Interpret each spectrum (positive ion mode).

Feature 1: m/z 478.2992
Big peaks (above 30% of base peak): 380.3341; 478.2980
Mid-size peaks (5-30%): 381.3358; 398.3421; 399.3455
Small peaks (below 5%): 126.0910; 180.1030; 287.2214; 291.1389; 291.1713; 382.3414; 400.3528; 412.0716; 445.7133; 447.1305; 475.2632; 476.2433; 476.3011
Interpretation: Best ion formula, uncertain: C27H44NO4S+. Retention time: 194 s.

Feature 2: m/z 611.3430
Big peaks (above 30% of base peak): 180.1000 [C10H14NO2+]; 303.1715; 305.1829
Mid-size peaks (5-30%): 181.1035; 182.0779; 304.1751; 306.1899 [C14H28NO6+]; 484.2462; 485.2473 [C28H37O7+]; 609.3277; 611.3432 [C33H47N4O7+ precursor]
Small peaks (below 5%): 439.2076; 472.2436; 483.2207; 486.2375; 487.2790; 609.2238; 609.4164
Interpretation: C33H47N4O7+; most likely C33H46N4O7 as [M+H]+. No structure assigned. Likely class: Tetrapyrroles and derivatives. A better scan would help confirm this. (p = 0.80). Retention time: 196 s.

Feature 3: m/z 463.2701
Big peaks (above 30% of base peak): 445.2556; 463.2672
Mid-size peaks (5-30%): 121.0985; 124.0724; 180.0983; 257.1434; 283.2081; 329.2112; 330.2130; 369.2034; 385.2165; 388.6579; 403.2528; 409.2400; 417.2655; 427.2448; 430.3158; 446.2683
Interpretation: Losses from the precursor: H2O to 445.2556, 2 H2O to 427.2448, 3 H2O to 409.2400, C6H12O6 to 283.2081. Formula: undetermined. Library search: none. Retention time: 197 s.

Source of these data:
Source: Homo sapiens
MS platform: maXis
Sample: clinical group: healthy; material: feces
Dataset: DrugMetabolism
Keywords: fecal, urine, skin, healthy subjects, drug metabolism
